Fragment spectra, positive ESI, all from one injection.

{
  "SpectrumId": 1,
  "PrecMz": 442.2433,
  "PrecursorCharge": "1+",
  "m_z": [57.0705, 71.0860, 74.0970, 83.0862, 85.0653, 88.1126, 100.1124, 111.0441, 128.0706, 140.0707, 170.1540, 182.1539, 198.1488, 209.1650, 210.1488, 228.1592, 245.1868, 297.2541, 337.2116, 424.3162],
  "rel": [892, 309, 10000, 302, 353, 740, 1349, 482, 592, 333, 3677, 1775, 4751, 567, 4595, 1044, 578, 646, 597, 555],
  "ann": ["C4H9+", "", "", "", "", "", "", "C6H7O2+", "", "", "C10H20NO+", "C11H20NO+", "C11H20NO2+", "", "C12H20NO2+", "C12H22NO3+", "", "", "", ""]
}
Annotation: Ion formula probably C22H36NO8+. This scan alone may not settle the call. RT = 5.8 min

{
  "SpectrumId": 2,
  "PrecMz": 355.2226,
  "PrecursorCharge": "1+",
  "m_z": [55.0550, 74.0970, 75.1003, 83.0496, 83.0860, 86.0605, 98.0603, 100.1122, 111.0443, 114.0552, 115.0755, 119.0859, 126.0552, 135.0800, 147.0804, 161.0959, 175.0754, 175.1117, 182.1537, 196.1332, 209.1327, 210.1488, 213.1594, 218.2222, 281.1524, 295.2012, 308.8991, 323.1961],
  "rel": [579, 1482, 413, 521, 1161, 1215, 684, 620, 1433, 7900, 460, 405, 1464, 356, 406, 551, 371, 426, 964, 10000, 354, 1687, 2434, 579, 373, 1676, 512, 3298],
  "ann": ["C4H7+", "C4H12N+", "", "C5H7O+", "C6H11+", "C4H8NO+", "C5H8NO+", "C6H14N+", "C6H7O2+", "C5H8NO2+", "C6H11O2+", "C9H11+", "C6H8NO2+", "", "C10H11O+", "C11H13O+", "", "C12H15O+", "C11H20NO+", "C11H18NO2+", "", "C12H20NO2+", "C11H21N2O2+", "", "", "", "", ""]
}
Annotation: C18H31N2O5+; most likely C18H30N2O5 as [M+H]+. No structure assigned. RT = 5.8 min

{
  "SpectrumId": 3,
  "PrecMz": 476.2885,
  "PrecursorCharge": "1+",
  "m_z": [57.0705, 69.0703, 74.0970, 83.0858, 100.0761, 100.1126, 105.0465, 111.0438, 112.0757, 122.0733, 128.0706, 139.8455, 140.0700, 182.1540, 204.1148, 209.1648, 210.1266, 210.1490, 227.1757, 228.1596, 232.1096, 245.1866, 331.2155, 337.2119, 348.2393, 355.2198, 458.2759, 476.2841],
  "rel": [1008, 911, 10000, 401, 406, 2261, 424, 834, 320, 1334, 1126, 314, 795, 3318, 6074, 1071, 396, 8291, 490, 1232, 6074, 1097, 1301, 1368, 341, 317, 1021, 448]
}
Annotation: Low-mass fragments fit 128.0706 C6H10NO2+, 111.0438 C6H7O2+, 100.1126 C6H14N+, 74.0970 C4H12N+, 69.0703 C5H9+. Formula: undetermined. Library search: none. RT = 5.8 min

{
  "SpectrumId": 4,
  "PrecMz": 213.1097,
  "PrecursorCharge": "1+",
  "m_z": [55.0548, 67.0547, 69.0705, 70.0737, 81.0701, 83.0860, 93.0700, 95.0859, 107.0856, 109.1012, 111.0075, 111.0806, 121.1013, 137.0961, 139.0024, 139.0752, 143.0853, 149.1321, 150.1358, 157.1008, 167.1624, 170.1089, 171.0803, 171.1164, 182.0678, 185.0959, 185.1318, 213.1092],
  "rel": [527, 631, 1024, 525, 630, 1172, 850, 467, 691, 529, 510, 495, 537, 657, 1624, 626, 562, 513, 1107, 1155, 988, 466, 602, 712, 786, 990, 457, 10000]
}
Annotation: Ion formula C9H18NaO4+; adduct and structure open. This ion alone may not settle the call. RT = 6.0 min

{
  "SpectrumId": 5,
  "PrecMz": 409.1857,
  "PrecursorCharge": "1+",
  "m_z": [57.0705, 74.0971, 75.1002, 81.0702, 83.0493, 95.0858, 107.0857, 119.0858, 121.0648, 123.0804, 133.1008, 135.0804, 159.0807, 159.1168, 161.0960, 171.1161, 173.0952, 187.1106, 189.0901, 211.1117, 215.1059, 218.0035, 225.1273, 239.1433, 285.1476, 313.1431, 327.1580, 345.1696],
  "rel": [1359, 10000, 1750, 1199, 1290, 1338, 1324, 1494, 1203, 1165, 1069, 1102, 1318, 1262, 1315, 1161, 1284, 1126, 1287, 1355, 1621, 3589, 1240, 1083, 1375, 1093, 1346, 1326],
  "ann": ["C4H9+", "", "", "C6H9+", "C5H7O+", "C7H11+", "C8H11+", "C9H11+", "C8H9O+", "C8H11O+", "C10H13+", "C9H11O+", "C11H11O+", "C12H15+", "C11H13O+", "", "", "", "", "C15H15O+", "", "", "C16H17O+", "C17H19O+", "", "C19H21O4+ loss of C2H8O4", "", "C20H25O5+ loss of CH2O2 + H2O"]
}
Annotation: Ion formula probably C21H29O8+. RT = 5.9 min

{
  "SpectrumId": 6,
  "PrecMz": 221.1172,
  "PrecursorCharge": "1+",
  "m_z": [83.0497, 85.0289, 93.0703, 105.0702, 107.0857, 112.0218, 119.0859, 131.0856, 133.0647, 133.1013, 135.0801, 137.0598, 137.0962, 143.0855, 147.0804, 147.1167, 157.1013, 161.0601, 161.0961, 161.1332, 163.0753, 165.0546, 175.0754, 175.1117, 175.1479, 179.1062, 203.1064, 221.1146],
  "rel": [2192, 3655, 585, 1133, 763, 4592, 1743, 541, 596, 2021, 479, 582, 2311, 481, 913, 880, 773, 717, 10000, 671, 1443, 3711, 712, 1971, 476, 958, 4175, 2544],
  "ann": ["C5H7O+", "C4H5O2+", "C7H9+", "C8H9+", "C8H11+", "", "C9H11+", "C10H11+ loss of C3H6O3", "C9H9O+ loss of C4H8O2", "C10H13+ loss of C3H4O3", "C9H11O+ loss of C4H6O2", "C8H9O2+ loss of C5H8O", "C9H13O+ loss of C4H4O2", "C11H11+ loss of C2H6O3", "C10H11O+ loss of C3H6O2", "C11H15+ loss of C2H2O3", "C12H13+ loss of CH2O2 + H2O", "C10H9O2+ loss of C3H8O", "C11H13O+ loss of C2H4O2", "", "C10H11O2+ loss of C3H6O", "C9H9O3+ loss of C4H8", "C11H11O2+ loss of C2H6O", "C12H15O+ loss of CH2O2", "", "C11H15O2+ loss of C2H2O", "C13H15O2+ loss of H2O", ""]
}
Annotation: C13H17O3+; most likely C13H16O3 as [M+H]+. No structure assigned. RT = 5.8 min

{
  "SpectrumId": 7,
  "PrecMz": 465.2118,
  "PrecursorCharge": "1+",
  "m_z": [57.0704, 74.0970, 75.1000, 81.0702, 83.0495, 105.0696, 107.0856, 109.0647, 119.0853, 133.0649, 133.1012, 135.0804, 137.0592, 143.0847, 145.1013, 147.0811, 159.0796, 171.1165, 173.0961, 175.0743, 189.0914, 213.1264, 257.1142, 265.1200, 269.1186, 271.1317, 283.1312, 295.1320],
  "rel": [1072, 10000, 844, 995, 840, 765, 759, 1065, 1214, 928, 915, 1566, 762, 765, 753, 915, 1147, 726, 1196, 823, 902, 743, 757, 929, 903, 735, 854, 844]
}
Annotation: Ion formula probably C24H33O9+. Some main peaks are unassigned, so the spectrum may be mixed. RT = 5.8 min

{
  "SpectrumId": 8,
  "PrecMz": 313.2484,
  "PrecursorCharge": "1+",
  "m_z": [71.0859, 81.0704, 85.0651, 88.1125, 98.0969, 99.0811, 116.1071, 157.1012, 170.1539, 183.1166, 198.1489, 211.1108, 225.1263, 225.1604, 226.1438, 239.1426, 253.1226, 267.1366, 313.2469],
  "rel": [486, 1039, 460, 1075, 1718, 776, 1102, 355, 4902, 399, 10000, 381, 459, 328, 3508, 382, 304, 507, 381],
  "ann": ["C5H11+", "C6H9+", "C5H9O+", "C5H14N+", "C6H12N+", "C6H11O+", "C6H14NO+", "", "C10H20NO+", "", "C11H20NO2+", "", "", "", "C12H20NO3+ loss of C5H13N", "", "", "", "C17H33N2O3+ (precursor)"]
}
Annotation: C17H33N2O3+; most likely C17H32N2O3 as [M+H]+. No structure assigned. RT = 5.7 min.
Candidates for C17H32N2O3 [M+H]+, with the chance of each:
  CCCCCNC(=O)CCCCC(=O)NCCCCCC=O (in silico) 0.11
  something else 0.89

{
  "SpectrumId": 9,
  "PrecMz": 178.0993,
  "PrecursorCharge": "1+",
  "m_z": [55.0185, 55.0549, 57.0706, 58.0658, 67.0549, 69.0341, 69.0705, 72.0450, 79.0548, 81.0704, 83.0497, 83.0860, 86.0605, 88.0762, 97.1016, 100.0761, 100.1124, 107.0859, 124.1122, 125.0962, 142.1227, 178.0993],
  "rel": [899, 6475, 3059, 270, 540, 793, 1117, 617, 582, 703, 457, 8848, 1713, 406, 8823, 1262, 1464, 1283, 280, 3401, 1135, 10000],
  "ann": ["C3H3O+", "C4H7+", "C4H9+", "", "C5H7+", "C4H5O+", "C5H9+", "C3H6NO+", "C6H7+ loss of C2H10ClNO", "C6H9+ loss of C2H8ClNO", "C5H7O+ loss of C3H10ClN", "C6H11+ loss of C2H6ClNO", "C4H8NO+ loss of C4H9Cl", "C4H10NO+ loss of C4H7Cl", "C7H13+ loss of CH4ClNO", "C5H10NO+ loss of C3H7Cl", "C6H14N+ loss of C2H3ClO", "", "", "", "C8H16NO+ loss of HCl", "C8H17ClNO+ (precursor)"]
}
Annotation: C8H17ClNO+; most likely C8H16ClNO as [M+H]+. No structure assigned. RT = 5.9 min.
Candidates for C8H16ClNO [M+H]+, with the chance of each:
  8-chlorooctanamide, NC(=O)CCCCCCCCl 0.34
  3-chlorooctanamide, CCCCCC(Cl)CC(N)=O 0.06
  something else 0.60

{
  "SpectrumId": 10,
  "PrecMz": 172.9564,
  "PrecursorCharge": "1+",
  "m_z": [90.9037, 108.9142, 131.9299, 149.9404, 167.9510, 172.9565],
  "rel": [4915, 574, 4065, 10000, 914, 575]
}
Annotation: Reads as inorganic or metal-containing ion. RT = 5.9 min

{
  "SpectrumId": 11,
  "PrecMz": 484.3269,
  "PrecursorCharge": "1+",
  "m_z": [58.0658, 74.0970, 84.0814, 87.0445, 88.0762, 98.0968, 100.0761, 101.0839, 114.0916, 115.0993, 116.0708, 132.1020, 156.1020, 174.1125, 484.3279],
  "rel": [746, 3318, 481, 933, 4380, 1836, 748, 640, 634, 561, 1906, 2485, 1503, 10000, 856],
  "ann": ["C3H8N+", "C4H12N+", "C5H10N+", "C4H7O2+", "C4H10NO+", "C6H12N+", "C5H10NO+", "", "C6H12NO+", "", "C5H10NO2+", "C6H14NO2+", "C8H14NO2+", "C8H16NO3+", "C26H46NO7+ (precursor)"]
}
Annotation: Ion formula probably C26H46NO7+. Likely class: Organooxygen compounds. RT = 6.0 min

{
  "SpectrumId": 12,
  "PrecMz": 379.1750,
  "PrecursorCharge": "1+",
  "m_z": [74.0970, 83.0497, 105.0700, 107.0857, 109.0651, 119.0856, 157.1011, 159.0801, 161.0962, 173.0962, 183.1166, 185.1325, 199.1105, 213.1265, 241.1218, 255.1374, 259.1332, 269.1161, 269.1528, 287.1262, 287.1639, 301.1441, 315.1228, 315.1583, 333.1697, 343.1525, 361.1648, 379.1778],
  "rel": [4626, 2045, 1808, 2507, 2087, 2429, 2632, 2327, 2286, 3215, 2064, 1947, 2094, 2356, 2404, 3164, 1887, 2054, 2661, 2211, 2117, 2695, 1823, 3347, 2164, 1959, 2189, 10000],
  "ann": ["", "C5H7O+", "C8H9+", "C8H11+", "C7H9O+", "C9H11+", "C12H13+", "C11H11O+", "C11H13O+", "C12H13O+", "C14H15+", "C14H17+", "", "", "C16H17O2+", "", "C16H19O3+", "", "", "", "C18H23O3+ loss of C2H4O4", "C18H21O4+ loss of C2H6O3", "C18H19O5+ loss of C2H8O2", "", "C19H25O5+ loss of CH2O2", "", "C20H25O6+ loss of H2O", "C20H27O7+ (precursor)"]
}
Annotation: C20H27O7+; most likely C20H26O7 as [M+H]+. No structure assigned. RT = 5.7 min.
Candidates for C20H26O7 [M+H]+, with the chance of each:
  Chaparrinone, CC1=CC(=O)C(O)C2(C)C1CC1OC(=O)CC3C(C)C(O)C4(O)OCC13C42 0.10
  something else 0.90

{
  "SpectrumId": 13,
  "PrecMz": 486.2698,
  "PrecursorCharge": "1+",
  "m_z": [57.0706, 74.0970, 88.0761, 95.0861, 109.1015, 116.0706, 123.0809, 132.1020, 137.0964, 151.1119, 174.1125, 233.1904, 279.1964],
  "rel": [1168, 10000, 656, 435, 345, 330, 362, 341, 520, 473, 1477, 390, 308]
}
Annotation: Candidate ion formulas, none certain: C24H40NO9+, score 0.71. Assuming C24H40NO9+: peaks explained: 174.1125 C8H16NO3+, 151.1119 C10H15O+, 137.0964 C9H13O+, 95.0861 C7H11+, 57.0706 C4H9+. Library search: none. RT = 5.9 min

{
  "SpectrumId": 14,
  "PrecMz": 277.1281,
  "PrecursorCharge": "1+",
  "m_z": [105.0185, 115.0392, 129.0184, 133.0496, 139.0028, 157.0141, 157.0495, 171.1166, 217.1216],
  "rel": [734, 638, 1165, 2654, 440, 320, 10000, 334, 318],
  "ann": ["C3H5O4+", "C5H7O3+", "C5H5O4+", "C5H9O4+", "", "", "C7H9O4+", "", ""]
}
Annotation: [M+H]+ of C12H20O7; best candidate, uncertain: Triethyl citrate, CCOC(=O)CC(O)(CC(=O)OCC)C(=O)OCC. RT = 6.0 min.
Candidates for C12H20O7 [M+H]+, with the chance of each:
  Triethyl citrate, CCOC(=O)CC(O)(CC(=O)OCC)C(=O)OCC 0.63
  something else 0.37

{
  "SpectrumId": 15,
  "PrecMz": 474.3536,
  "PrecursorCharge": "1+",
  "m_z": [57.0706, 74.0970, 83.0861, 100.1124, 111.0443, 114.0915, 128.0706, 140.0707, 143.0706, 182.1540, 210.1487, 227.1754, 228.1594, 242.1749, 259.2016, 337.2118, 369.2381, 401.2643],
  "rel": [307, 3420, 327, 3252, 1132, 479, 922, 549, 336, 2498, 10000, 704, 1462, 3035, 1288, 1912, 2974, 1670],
  "ann": ["", "C4H12N+", "", "C6H14N+", "C6H7O2+", "C6H12NO+", "C6H10NO2+", "C7H10NO2+", "", "C11H20NO+", "C12H20NO2+", "C12H23N2O2+", "C12H22NO3+", "C13H24NO3+", "C13H27N2O3+", "", "", "C20H37N2O6+ loss of C4H11N"]
}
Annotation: Ion formula probably C24H48N3O6+. This scan alone may not settle the call. RT = 5.7 min

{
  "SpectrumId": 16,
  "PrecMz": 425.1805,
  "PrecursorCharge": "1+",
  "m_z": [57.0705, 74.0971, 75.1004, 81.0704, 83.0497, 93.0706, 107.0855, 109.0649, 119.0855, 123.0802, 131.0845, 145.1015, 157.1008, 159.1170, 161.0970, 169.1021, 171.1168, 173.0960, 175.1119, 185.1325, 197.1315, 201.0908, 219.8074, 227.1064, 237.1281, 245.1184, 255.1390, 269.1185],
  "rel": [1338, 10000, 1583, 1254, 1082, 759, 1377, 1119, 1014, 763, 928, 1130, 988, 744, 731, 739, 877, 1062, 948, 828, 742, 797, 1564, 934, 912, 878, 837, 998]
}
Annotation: Ion formula probably C21H29O9+. Some main peaks are unassigned, so the spectrum may be mixed. RT = 5.9 min

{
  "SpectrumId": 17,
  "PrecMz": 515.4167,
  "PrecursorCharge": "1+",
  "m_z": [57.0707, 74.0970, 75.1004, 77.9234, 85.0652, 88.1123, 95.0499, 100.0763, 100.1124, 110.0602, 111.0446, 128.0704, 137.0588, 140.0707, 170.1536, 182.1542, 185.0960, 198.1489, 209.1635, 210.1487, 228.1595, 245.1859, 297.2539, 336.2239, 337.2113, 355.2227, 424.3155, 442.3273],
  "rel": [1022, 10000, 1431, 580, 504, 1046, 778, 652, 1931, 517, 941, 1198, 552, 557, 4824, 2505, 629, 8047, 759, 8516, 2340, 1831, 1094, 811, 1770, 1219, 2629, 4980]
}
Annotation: Low-mass fragments fit 140.0707 C7H10NO2+, 128.0704 C6H10NO2+, 111.0446 C6H7O2+, 110.0602 C6H8NO+, 100.1124 C6H14N+, 100.0763 C5H10NO+, 88.1123 C5H14N+, 85.0652 C5H9O+, 74.0970 C4H12N+. Formula: undetermined. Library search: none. RT = 5.8 min

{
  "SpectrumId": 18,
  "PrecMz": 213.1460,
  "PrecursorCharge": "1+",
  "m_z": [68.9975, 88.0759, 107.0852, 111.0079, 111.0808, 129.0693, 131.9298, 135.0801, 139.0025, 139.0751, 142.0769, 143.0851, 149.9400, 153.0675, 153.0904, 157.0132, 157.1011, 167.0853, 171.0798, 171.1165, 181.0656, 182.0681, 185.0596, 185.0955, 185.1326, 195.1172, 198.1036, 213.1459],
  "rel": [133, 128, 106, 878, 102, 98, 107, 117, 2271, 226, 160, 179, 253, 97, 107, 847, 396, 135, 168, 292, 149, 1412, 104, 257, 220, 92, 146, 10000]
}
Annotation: Ion formula C10H22NaO3+; adduct and structure open. This ion alone may not settle the call. RT = 6.0 min

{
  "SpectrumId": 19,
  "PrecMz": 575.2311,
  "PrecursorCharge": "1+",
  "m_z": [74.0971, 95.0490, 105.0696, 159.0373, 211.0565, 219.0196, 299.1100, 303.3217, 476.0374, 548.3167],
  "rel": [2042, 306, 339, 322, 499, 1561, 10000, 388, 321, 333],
  "ann": ["", "", "", "", "", "", "C12H20NaO7+", "", "", ""]
}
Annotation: Ion formula probably C24H40NaO14+. RT = 6.0 min

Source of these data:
Source given for the study: environmental samples
Acquired on: Q Exactive
Study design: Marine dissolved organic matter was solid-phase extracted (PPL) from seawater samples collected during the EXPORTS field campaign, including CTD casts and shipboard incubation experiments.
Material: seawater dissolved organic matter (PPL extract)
Method: LC-MS/MS positive mode, Q Exactive
Setting: shipboard incubation experiment
Project: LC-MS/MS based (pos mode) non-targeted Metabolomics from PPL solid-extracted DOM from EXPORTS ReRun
